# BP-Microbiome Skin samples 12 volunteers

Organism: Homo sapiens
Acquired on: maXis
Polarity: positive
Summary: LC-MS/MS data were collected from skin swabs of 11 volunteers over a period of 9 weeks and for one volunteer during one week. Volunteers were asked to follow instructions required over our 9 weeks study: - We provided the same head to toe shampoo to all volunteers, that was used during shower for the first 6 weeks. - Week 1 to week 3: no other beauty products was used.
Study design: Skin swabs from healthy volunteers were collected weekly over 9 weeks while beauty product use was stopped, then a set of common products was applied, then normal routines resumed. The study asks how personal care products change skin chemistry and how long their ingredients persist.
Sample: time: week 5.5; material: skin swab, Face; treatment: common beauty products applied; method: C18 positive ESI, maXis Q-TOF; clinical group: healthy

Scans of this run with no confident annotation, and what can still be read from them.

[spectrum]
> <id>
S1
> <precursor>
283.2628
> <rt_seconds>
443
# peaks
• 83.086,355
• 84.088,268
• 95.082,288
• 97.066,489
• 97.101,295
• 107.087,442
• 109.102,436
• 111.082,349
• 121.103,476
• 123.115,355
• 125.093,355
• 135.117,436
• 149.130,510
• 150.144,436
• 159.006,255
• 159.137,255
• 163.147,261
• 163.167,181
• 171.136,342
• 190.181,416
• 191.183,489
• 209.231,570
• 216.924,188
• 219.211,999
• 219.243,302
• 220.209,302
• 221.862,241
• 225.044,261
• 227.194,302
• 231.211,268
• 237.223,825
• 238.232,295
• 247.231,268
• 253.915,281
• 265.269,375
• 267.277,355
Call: Fragments with one fitting formula: 111.082 C7H11O+, 109.102 C8H13+, 97.101 C7H13+, 97.066 C6H9O+, 83.086 C6H11+.

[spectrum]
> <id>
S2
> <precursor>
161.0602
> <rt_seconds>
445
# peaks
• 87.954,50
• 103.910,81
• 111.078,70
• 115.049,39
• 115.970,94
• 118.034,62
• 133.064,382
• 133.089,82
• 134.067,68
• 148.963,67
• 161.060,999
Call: Tentative composition C10H9O2+. Possibly formed in the source.

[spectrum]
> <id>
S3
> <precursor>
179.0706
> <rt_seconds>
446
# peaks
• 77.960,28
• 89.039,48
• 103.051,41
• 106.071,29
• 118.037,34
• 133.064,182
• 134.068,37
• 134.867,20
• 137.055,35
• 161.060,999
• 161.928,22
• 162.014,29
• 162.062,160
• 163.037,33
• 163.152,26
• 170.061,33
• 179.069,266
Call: [M+H]+ of C10H10O3; a weak lead is 4-Methoxycinnamic acid, COc1ccc(C=CC(=O)O)cc1 or something close to it. A better scan would help confirm this. Estimated probability 0.57.
Peak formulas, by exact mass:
- m/z 89.039 C7H5+ (loss of C3H6O3)
- m/z 133.064 C9H9O+ (loss of CH2O2)
- m/z 161.060 C10H9O2+ (loss of H2O)
- m/z 179.069 C10H11O3+ (precursor)
Possible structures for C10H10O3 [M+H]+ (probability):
- 4-Methoxycinnamic acid, COc1ccc(C=CC(=O)O)cc1 (0.32)
- none of these (0.68)

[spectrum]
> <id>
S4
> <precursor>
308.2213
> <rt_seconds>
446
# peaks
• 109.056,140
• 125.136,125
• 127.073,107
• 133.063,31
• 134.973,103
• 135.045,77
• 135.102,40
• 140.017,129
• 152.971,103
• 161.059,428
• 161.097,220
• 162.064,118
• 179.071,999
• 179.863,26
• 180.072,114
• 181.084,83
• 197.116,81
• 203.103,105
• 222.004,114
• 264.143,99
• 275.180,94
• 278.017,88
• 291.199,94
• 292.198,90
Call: [M+NH4]+ of C18H26O3; best candidate, uncertain: Octinoxate, CCCCC(CC)COC(=O)C=Cc1ccc(OC)cc1. Another ion of the same compound would help confirm this. Estimated probability 0.56.
Peak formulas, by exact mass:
- m/z 135.045 C8H7O2+ (loss of C10H23NO)
- m/z 135.102 C6H15O3+ (loss of C12H15N)
- m/z 161.059 C10H9O2+ (loss of C8H21NO)
- m/z 161.097 C11H13O+ (loss of C7H17NO2)
- m/z 179.071 C10H11O3+ (loss of C8H19N)
- m/z 197.116 C11H17O3+ (loss of C7H13N)

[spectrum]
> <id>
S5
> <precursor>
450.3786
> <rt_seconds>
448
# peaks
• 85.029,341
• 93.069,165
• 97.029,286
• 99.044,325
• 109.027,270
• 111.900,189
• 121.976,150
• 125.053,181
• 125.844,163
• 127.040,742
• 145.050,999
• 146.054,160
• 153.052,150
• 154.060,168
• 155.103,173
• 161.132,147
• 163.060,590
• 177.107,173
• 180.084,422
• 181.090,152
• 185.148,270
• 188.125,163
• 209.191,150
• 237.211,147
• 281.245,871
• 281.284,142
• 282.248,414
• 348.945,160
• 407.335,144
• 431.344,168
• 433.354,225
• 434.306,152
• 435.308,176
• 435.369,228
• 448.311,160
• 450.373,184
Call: Tentative composition C24H52NO6+.

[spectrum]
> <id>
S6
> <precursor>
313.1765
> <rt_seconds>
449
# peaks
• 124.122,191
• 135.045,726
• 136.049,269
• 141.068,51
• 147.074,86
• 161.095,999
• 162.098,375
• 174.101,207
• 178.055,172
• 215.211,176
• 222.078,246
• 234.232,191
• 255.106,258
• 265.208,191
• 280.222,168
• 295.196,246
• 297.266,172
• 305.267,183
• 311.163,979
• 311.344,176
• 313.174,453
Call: The ion is C18H26NaO3+. Another ion of the same compound would help confirm this.

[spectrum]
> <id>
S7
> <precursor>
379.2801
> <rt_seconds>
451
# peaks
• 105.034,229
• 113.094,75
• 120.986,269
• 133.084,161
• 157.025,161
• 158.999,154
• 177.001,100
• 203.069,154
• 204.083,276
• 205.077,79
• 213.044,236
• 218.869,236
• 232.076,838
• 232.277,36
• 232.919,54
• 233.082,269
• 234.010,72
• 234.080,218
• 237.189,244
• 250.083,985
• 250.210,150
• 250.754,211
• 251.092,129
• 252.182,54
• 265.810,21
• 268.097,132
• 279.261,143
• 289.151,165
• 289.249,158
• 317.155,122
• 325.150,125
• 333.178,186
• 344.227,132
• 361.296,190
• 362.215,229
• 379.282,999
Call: Tentative composition C21H40NaO4+. Another ion of the same compound would help confirm this. Some main peaks are unassigned, so the spectrum may be mixed.

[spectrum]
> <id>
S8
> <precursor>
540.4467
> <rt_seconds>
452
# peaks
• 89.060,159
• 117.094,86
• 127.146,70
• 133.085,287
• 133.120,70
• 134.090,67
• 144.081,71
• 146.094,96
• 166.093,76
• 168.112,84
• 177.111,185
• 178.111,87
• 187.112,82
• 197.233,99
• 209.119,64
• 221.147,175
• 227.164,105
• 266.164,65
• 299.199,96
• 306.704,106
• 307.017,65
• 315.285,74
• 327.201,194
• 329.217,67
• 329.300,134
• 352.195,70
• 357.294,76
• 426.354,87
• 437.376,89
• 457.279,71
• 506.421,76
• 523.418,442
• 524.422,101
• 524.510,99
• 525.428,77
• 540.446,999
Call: Tentative composition C28H62NO8+.
